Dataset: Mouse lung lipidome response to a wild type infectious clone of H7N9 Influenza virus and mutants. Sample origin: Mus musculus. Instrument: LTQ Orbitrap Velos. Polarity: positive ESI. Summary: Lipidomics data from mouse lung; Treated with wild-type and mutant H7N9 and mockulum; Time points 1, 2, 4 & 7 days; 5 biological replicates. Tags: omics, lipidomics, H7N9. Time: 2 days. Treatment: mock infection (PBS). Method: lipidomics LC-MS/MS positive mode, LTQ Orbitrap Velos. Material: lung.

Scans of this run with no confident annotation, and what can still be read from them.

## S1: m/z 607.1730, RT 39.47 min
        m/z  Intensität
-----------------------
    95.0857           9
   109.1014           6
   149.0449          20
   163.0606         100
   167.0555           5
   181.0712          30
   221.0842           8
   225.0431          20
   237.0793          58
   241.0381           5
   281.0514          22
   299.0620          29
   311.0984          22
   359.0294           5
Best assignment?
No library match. Formula: undetermined. Small ions: 163.0606 C6H11O5+, 149.0449 C5H9O5+, 109.1014 C8H13+, 95.0857 C7H11+. Possible markers: 163.0606 (hexose oxonium).

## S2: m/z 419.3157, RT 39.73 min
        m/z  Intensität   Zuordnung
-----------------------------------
   120.1471           3
   149.0233         100   C8H5O3+
   273.1538           3
   361.0165           8
   411.2201           3
Best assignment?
Ion C26H43O4+, likely [M+H]+ of C26H42O4; structure open. (p = 0.77).
Candidates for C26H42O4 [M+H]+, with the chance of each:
  Diisononyl phthalate, CC(C)CCCCCCOC(=O)c1ccccc1C(=O)OCCCCCCC(C)C: 27%
  Octyl decyl phthalate, CCCCCCCCCCOC(=O)c1ccccc1C(=O)OCCCCCCCC: 7%
  2-O-(5-methylhexyl) 1-O-undecyl benzene-1,2-dicarboxylate, CCCCCCCCCCCOC(=O)c1ccccc1C(=O)OCCCCC(C)C: 5%
  1-O-dodecyl 2-O-(4-methylpentyl) benzene-1,2-dicarboxylate, CCCCCCCCCCCCOC(=O)c1ccccc1C(=O)OCCCC(C)C: 5%
  Dinonyl phthalate, CCCCCCCCCOC(=O)c1ccccc1C(=O)OCCCCCCCCC: 5%
  something else: 51%

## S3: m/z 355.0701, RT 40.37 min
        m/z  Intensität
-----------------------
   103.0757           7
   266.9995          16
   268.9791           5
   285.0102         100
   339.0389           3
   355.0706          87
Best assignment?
Reads as siloxane background ion. (p = 0.95)

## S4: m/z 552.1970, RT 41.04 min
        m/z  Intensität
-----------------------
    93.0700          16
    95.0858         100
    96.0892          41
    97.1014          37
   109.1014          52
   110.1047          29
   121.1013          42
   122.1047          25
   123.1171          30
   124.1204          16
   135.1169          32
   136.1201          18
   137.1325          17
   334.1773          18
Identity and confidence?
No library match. Formula: undetermined. Small ions: 137.1325 C10H17+, 135.1169 C10H15+, 123.1171 C9H15+, 121.1013 C9H13+, 109.1014 C8H13+, 97.1014 C7H13+, 95.0858 C7H11+, 93.0700 C7H9+.

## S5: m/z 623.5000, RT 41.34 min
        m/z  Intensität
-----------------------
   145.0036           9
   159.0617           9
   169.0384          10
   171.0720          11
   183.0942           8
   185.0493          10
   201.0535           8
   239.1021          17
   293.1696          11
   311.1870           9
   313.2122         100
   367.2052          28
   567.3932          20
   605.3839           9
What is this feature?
Ion formula C39H68NaO4+; adduct and structure open. This ion alone may not settle the call.

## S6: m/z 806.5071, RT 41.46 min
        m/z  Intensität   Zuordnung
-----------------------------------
   241.0938           8
   370.1475          54 C27H18N2+•
   371.1110           4
   588.3436         100
   589.3254          13 C33H46N2NaO6+
   621.5687           2
What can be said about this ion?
Ion C48H69N3NaO6+, likely [M+Na]+ of C48H69N3O6; structure open. Class: Benzene and substituted derivatives. A better scan would help confirm this. (p = 0.75).
Candidates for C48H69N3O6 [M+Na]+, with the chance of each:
  Irganox 3114, CC(C)(C)c1cc(Cn2c(=O)n(Cc3cc(C(C)(C)C)c(O)c(C(C)(C)C)c3)c(=O)n(Cc3cc(C(C)(C)C)c(O)c(C(C)(C)C)c3)c2=O)cc(C(C)(C)C)c1O: 30%
  something else: 70%

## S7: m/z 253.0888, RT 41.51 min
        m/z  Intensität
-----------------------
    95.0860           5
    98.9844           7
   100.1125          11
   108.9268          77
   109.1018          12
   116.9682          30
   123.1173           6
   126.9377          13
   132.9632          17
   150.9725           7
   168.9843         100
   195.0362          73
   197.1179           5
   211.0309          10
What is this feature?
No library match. Formula: undetermined. Small ions: 123.1173 C9H15+, 109.1018 C8H13+, 95.0860 C7H11+.

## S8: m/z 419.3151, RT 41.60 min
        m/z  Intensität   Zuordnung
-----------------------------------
    95.0855           6    C7H11+
   104.1388           4
   122.0862           4
   139.9223           3
   148.1712           4
   149.0234         100   C8H5O3+
   312.8209           5
   346.3091           5
   361.0163           8
What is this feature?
Ion C26H43O4+, likely [M+H]+ of C26H42O4; structure open. Class: Benzene and substituted derivatives. (p = 0.71).
Candidates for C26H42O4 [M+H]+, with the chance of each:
  Diisononyl phthalate, CC(C)CCCCCCOC(=O)c1ccccc1C(=O)OCCCCCCC(C)C: 18%
  Octyl decyl phthalate, CCCCCCCCCCOC(=O)c1ccccc1C(=O)OCCCCCCCC: 5%
  1-O-dodecyl 2-O-(4-methylpentyl) benzene-1,2-dicarboxylate, CCCCCCCCCCCCOC(=O)c1ccccc1C(=O)OCCCC(C)C: 3%
  Dinonyl phthalate, CCCCCCCCCOC(=O)c1ccccc1C(=O)OCCCCCCCCC: 3%
  something else: 71%

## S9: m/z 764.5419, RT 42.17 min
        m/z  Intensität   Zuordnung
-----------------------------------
   113.9097           6
   167.1673           6
   184.0734         100 C5H15NO4P+
   185.0783          11
   186.0775           9
   198.9743          60
   227.2191           6
   305.7137           6
   437.9857           6
   489.4446           6 C29H62O3P+
   546.2515           7
   579.5334          12 C37H71O4+
   668.1199           7
What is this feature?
Probably PS 34:0, C40H78NO10P, as [M+H]+. (p = 0.79)

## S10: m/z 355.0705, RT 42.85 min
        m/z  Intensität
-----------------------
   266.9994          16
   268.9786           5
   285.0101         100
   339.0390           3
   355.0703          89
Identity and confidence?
Reads as siloxane background ion. (p = 0.95)

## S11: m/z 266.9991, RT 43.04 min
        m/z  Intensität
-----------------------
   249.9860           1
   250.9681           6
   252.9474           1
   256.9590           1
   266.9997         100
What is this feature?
Reads as inorganic or metal-containing ion. A better scan would help confirm this. (p = 0.78)

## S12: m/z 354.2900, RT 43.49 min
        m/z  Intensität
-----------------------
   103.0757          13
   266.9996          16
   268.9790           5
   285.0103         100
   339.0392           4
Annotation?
Reads as siloxane background ion. (p = 0.95)

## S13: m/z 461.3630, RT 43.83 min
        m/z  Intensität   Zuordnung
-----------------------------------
   137.8441           2
   149.0234         100   C8H5O3+
   154.1585           8
   155.1616           3
   167.0343           7   C8H7O4+
   174.7976           3
   255.1220           6
   260.0426           2
   309.1667           3
   341.3046           8 C21H41O3+
   387.1722           6
   412.4069           3
Best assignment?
Ion C29H49O4+, likely [M+H]+ of C29H48O4; structure open. A better scan would help confirm this. (p = 0.82).
Candidates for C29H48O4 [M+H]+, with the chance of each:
  1-O-decyl 2-O-undecyl benzene-1,2-dicarboxylate, CCCCCCCCCCCOC(=O)c1ccccc1C(=O)OCCCCCCCCCC: 16%
  2-henicosoxycarbonylbenzoic acid, CCCCCCCCCCCCCCCCCCCCCOC(=O)c1ccccc1C(=O)O: 6%
  1-O-decyl 2-O-(9-methyldecyl) benzene-1,2-dicarboxylate, CCCCCCCCCCOC(=O)c1ccccc1C(=O)OCCCCCCCCC(C)C: 3%
  something else: 75%

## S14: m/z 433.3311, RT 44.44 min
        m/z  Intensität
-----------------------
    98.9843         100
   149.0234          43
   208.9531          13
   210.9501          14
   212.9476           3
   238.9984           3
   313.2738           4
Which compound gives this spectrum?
Tentative composition C27H45O4+. Much of the strong signal is not assigned to this ion.

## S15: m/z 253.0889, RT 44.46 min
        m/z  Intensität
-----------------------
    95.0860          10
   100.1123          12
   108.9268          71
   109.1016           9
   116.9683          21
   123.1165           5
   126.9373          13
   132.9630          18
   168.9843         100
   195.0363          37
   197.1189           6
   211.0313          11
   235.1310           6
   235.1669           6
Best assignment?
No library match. Formula: undetermined. Small ions: 123.1165 C9H15+, 109.1016 C8H13+, 95.0860 C7H11+.

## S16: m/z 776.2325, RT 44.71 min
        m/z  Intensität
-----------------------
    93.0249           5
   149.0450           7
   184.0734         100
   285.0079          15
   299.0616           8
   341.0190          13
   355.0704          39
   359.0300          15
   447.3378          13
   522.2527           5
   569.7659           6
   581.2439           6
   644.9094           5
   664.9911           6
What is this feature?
Reads as siloxane background ion. (p = 0.95)

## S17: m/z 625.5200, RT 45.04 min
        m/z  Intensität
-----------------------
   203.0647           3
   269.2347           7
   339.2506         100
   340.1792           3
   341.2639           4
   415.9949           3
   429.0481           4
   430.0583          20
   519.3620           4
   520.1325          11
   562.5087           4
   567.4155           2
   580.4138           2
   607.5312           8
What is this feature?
Tentative composition C41H69O4+. A better scan would help confirm this.

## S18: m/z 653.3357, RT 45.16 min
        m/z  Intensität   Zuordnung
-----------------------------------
   117.0102         100
   147.0206          24  C5H8O3P+
   189.0312          52 C7H10O4P+
   211.0518          22 C10H12O3P+
   241.0623          44 C11H14O4P+
   245.0938          52 C11H18O4P+
   259.0129          14 C6H13O7P2+
   323.1775          12 C18H28O3P+
   353.1878          40 C19H30O4P+
   361.0971          12 C15H23O6P2+
   383.1982          17 C20H32O5P+
   391.1072          27 C16H25O7P2+
   401.2094          11
   447.1698          34 C20H33O7P2+
Which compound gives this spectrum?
Tentative composition C34H55O8P2+. (p = 0.50)

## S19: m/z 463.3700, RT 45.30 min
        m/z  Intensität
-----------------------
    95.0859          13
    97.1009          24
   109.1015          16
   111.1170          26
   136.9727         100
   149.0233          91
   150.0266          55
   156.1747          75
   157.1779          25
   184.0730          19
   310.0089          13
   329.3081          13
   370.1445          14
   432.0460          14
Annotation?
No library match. Formula: undetermined. Small ions: 156.1747 C10H22N+, 111.1170 C8H15+, 109.1015 C8H13+, 97.1009 C7H13+, 95.0859 C7H11+.

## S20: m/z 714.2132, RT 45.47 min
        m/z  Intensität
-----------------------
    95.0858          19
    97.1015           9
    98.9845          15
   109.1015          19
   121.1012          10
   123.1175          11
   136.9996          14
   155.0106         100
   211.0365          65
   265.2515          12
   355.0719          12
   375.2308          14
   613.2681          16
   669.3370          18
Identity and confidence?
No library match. Formula: undetermined. Small ions: 123.1175 C9H15+, 121.1012 C9H13+, 109.1015 C8H13+, 97.1015 C7H13+, 95.0858 C7H11+.

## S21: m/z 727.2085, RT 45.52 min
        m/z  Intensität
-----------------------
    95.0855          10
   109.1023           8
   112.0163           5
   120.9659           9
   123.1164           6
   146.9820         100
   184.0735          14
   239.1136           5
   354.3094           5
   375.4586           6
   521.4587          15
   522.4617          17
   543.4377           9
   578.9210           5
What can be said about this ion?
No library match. Formula: undetermined. Small ions: 123.1164 C9H15+, 95.0855 C7H11+.

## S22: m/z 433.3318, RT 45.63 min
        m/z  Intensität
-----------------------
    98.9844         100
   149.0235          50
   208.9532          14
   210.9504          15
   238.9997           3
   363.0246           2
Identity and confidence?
Tentative composition C27H45O4+. A better scan would help confirm this. Much of the strong signal is not assigned to this ion.

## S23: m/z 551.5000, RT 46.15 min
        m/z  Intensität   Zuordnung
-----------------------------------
    95.0858          18    C7H11+
    97.1014           6    C7H13+
   109.1014          14    C8H13+
   111.1171           3    C8H15+
   123.1170           9    C9H15+
   125.1328           2    C9H17+
   137.1327           5   C10H17+
   139.1482           1
   151.1483           2   C11H19+
   165.1642           2   C12H21+
   221.2266           3   C16H29+
   239.2373          18  C16H31O+
   551.5036         100 precursor
What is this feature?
Ion formula C35H67O4+; adduct and structure open. (p = 1.00)

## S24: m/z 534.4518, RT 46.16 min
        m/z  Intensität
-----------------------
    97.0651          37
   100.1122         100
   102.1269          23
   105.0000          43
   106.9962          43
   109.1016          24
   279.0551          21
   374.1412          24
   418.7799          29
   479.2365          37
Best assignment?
Tentative composition C33H60NO4+.

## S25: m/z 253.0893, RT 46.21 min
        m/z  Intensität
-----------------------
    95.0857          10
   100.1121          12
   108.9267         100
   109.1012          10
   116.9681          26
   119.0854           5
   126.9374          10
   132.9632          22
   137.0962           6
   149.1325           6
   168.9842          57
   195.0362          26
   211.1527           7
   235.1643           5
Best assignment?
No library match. Formula: undetermined. Small ions: 149.1325 C11H17+, 137.0962 C9H13O+, 119.0854 C9H11+, 109.1012 C8H13+, 95.0857 C7H11+.

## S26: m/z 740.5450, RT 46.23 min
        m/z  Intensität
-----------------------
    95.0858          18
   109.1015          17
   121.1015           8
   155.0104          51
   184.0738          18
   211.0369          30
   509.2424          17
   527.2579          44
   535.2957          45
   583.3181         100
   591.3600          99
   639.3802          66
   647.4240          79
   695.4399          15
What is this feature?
Tentative composition C38H79NO10P+. This ion alone may not settle the call. Much of the strong signal is not assigned to this ion.

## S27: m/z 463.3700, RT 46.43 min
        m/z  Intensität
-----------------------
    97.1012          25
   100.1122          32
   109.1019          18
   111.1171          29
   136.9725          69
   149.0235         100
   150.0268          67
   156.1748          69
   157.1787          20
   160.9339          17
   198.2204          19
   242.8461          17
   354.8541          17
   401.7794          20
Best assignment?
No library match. Formula: undetermined. Small ions: 156.1748 C10H22N+, 111.1171 C8H15+, 109.1019 C8H13+, 100.1122 C6H14N+, 97.1012 C7H13+.

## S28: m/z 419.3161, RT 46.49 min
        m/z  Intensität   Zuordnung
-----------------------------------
   101.0195           4
   109.1008           7    C8H13+
   149.0234         100   C8H5O3+
   172.9735           4
   197.1607           4
   198.1226           3
   348.9694           6
   361.0211           5
Best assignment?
Ion C26H43O4+, likely [M+H]+ of C26H42O4; structure open. (p = 0.81).
Candidates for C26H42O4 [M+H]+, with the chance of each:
  Diisononyl phthalate, CC(C)CCCCCCOC(=O)c1ccccc1C(=O)OCCCCCCC(C)C: 24%
  Octyl decyl phthalate, CCCCCCCCCCOC(=O)c1ccccc1C(=O)OCCCCCCCC: 6%
  2-O-(5-methylhexyl) 1-O-undecyl benzene-1,2-dicarboxylate, CCCCCCCCCCCOC(=O)c1ccccc1C(=O)OCCCCC(C)C: 4%
  1-O-dodecyl 2-O-(4-methylpentyl) benzene-1,2-dicarboxylate, CCCCCCCCCCCCOC(=O)c1ccccc1C(=O)OCCCC(C)C: 4%
  Dinonyl phthalate, CCCCCCCCCOC(=O)c1ccccc1C(=O)OCCCCCCCCC: 4%
  something else: 58%

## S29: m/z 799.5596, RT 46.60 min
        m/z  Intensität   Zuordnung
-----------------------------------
   163.1125          10  C11H15O+
   179.2233           6
   184.0735         100 C5H15NO4P+
   193.0373          29 C5H10N2O4P+
   195.0352           6
   219.1747          60  C15H23O+
   234.1621          23
   307.1177          19 C16H19O6+
   363.1796          57
   519.8448           6
   525.2857           7
   531.2155           6
   552.5032          10
   589.5767           7
Annotation?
Tentative composition C43H80N2O9P+. This ion alone may not settle the call. (p = 0.66)
